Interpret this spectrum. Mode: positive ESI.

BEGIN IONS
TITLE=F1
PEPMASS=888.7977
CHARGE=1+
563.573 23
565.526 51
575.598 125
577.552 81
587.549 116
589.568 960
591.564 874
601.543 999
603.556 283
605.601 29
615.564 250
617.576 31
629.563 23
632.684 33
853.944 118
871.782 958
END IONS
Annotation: Tentative composition C56H106NO6+. tR 28.1 min.

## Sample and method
Organism: Homo sapiens
Acquired on: LTQ Velos ETD
Method: LC-MS/MS lipidomics positive mode
Material: blood plasma
Clinical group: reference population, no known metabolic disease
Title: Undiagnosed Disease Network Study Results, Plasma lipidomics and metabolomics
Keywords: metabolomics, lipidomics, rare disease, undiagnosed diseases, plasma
